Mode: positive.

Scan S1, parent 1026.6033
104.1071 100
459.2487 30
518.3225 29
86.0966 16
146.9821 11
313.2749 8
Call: Low-mass fragments fit 104.1071 C5H14NO+, 86.0966 C5H12N+. RT = 378 s

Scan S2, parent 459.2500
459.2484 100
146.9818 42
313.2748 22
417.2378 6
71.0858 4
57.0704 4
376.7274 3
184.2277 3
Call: Ion formula probably C21H41NaO7P+. This scan alone may not settle the call. RT = 378 s.
Ranked candidates for C21H41O7P [M+Na]+: C=COP(=O)(O)OCC(O)COC(=O)CCCCCCCCCCCCCCC, p=16%; CCCCCCCCCCCCCCCC(=O)OCC(O)COP1(=O)OCCO1 (in silico), p=6%; something else, p=78%
Peak formulas, by exact mass: m/z 57.0704 C4H9+; m/z 71.0858 C5H11+; m/z 146.9818 C2H5NaO4P+; m/z 313.2748 C19H37O3+; m/z 417.2378 C19H39NaO6P+; m/z 459.2484 C21H41NaO7P+ precursor

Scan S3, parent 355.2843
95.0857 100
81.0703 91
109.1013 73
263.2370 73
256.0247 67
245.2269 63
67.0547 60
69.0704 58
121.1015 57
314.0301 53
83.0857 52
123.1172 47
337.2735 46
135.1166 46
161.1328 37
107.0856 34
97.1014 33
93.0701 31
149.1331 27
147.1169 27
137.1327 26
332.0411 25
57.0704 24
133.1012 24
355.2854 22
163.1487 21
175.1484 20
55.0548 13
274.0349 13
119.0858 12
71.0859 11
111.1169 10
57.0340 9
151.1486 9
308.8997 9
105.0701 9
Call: C21H39O4+; most likely C21H38O4 as [M+H]+. No structure assigned. RT = 380 s.
Peak formulas, by exact mass: m/z 55.0548 C4H7+; m/z 57.0340 C3H5O+; m/z 57.0704 C4H9+; m/z 67.0547 C5H7+; m/z 69.0704 C5H9+; m/z 71.0859 C5H11+; m/z 81.0703 C6H9+; m/z 83.0857 C6H11+; m/z 93.0701 C7H9+; m/z 95.0857 C7H11+; m/z 97.1014 C7H13+; m/z 105.0701 C8H9+; m/z 107.0856 C8H11+; m/z 109.1013 C8H13+; m/z 111.1169 C8H15+; m/z 119.0858 C9H11+; m/z 121.1015 C9H13+; m/z 123.1172 C9H15+; m/z 133.1012 C10H13+; m/z 135.1166 C10H15+; m/z 137.1327 C10H17+; m/z 147.1169 C11H15+; m/z 149.1331 C11H17+; m/z 151.1486 C11H19+; m/z 161.1328 C12H17+; m/z 163.1487 C12H19+; m/z 175.1484 C13H19+; m/z 245.2269 C18H29+; m/z 263.2370 C18H31O+; m/z 337.2735 C21H37O3+; m/z 355.2854 C21H39O4+ precursor

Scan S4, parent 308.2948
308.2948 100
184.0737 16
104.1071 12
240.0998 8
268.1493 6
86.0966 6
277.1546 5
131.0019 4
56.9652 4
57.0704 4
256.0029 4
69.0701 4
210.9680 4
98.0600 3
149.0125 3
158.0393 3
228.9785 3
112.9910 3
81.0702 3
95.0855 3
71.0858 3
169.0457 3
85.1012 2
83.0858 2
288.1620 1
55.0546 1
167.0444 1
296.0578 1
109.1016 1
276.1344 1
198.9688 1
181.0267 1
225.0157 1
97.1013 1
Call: Low-mass fragments fit 109.1016 C8H13+, 104.1071 C5H14NO+, 98.0600 C5H8NO+, 95.0855 C7H11+, 86.0966 C5H12N+, 85.1012 C6H13+, 83.0858 C6H11+, 81.0702 C6H9+, 71.0858 C5H11+, 69.0701 C5H9+, 57.0704 C4H9+, 55.0546 C4H7+. RT = 380 s

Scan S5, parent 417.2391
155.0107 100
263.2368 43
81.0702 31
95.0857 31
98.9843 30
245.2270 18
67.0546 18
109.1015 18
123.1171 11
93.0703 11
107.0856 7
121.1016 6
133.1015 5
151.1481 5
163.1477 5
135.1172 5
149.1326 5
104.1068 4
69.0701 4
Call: Ion formula probably C21H38O6P+. RT = 380 s.
Ranked candidates for C21H37O6P [M+H]+: CPA(18:2(9Z,12Z)/0:0), CCCCCC=CCC=CCCCCCCCC(=O)OCC1COP(=O)(O)O1, p=43%; something else, p=57%
Peak formulas, by exact mass: m/z 67.0546 C5H7+; m/z 69.0701 C5H9+; m/z 81.0702 C6H9+; m/z 93.0703 C7H9+; m/z 95.0857 C7H11+; m/z 98.9843 H4O4P+; m/z 107.0856 C8H11+; m/z 109.1015 C8H13+; m/z 121.1016 C9H13+; m/z 123.1171 C9H15+; m/z 133.1015 C10H13+; m/z 135.1172 C10H15+; m/z 149.1326 C11H17+; m/z 151.1481 C11H19+; m/z 155.0107 C3H8O5P+; m/z 163.1477 C12H19+; m/z 245.2270 C18H29+; m/z 263.2368 C18H31O+

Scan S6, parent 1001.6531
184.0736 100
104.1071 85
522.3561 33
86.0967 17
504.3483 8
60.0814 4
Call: Low-mass fragments fit 104.1071 C5H14NO+, 86.0967 C5H12N+. RT = 381 s

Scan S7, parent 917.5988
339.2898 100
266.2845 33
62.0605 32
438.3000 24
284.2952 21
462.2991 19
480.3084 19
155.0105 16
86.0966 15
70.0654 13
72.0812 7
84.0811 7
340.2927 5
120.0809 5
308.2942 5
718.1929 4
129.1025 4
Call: Low-mass fragments fit 86.0966 C5H12N+, 84.0811 C5H10N+, 72.0812 C4H10N+, 70.0654 C4H8N+, 62.0605 C2H8NO+. RT = 381 s

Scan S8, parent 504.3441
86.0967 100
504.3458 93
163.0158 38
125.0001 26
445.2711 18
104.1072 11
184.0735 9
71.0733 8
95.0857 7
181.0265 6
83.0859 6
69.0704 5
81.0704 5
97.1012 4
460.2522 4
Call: Ion formula probably C26H51NO6P+. Class: Glycerophospholipids. RT = 383 s.
Peak formulas, by exact mass: m/z 69.0704 C5H9+; m/z 81.0704 C6H9+; m/z 83.0859 C6H11+; m/z 86.0967 C5H12N+; m/z 95.0857 C7H11+; m/z 97.1012 C7H13+; m/z 104.1072 C5H14NO+; m/z 125.0001 C2H6O4P+; m/z 163.0158 C5H8O4P+; m/z 181.0265 C5H10O5P+; m/z 184.0735 C5H15NO4P+; m/z 445.2711 C23H42O6P+; m/z 504.3458 C26H51NO6P+ precursor

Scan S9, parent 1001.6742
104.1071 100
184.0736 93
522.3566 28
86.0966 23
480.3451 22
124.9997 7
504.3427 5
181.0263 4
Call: Low-mass fragments fit 104.1071 C5H14NO+, 86.0966 C5H12N+. RT = 384 s

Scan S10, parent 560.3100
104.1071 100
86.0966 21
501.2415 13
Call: Probably LPC 18:1, C26H52NO7P, as [M+K]+. RT = 385 s.
Peak formulas, by exact mass: m/z 86.0966 C5H12N+; m/z 104.1071 C5H14NO+

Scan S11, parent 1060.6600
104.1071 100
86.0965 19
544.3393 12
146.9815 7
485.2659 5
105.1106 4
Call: A weak lead: PE O-20:2;O, C25H48NO8P, [2M+NH4]+. This ion alone may not settle the call. RT = 386 s.
Peak formulas, by exact mass: m/z 86.0965 C5H12N+; m/z 104.1071 C5H14NO+

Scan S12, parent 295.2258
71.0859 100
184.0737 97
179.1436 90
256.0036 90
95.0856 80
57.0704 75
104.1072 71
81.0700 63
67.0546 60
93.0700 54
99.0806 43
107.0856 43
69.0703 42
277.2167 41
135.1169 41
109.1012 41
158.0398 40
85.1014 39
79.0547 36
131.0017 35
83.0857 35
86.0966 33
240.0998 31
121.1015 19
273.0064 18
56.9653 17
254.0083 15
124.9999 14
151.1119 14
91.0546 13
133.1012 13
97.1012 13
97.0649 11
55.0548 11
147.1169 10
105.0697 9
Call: Neutral losses: H2O to 277.2167. Low-mass fragments fit 151.1119 C10H15O+, 147.1169 C11H15+, 135.1169 C10H15+, 133.1012 C10H13+, 121.1015 C9H13+, 109.1012 C8H13+, 107.0856 C8H11+, 105.0697 C8H9+, 104.1072 C5H14NO+, 99.0806 C6H11O+, 97.1012 C7H13+, 97.0649 C6H9O+, 95.0856 C7H11+, 93.0700 C7H9+, 91.0546 C7H7+, 86.0966 C5H12N+, 85.1014 C6H13+, 83.0857 C6H11+, 81.0700 C6H9+, 79.0547 C6H7+, 71.0859 C5H11+, 69.0703 C5H9+, 67.0546 C5H7+, 57.0704 C4H9+, 55.0548 C4H7+. RT = 388 s

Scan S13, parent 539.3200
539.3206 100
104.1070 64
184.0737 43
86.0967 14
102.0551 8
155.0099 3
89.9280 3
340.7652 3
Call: Low-mass fragments fit 104.1070 C5H14NO+, 102.0551 C4H8NO2+, 86.0967 C5H12N+. RT = 389 s

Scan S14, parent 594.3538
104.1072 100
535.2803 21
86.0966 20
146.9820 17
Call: A weak lead: LPC 22:4, C30H54NO7P, [M+Na]+. RT = 389 s.
Peak formulas, by exact mass: m/z 86.0966 C5H12N+; m/z 104.1072 C5H14NO+; m/z 146.9820 C2H5NaO4P+; m/z 535.2803 C27H45NaO7P+

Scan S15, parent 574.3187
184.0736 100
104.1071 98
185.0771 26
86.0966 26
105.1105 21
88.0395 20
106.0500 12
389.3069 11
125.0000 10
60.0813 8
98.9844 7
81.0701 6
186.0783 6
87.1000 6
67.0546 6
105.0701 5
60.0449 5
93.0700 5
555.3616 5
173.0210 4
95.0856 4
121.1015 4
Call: Low-mass fragments fit 106.0500 C3H8NO3+, 105.0701 C8H9+, 104.1071 C5H14NO+, 88.0395 C3H6NO2+, 86.0966 C5H12N+, 81.0701 C6H9+, 67.0546 C5H7+, 60.0813 C3H10N+. RT = 389 s

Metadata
Sample origin: Mus musculus
Acquired on: Q Exactive
Material: jejunum
Method: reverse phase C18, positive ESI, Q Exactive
Extract: methanol-water (1:1)
Dataset: ABX 3D Mouse Plates 1-16
Tags: 3DMouse
MassIVE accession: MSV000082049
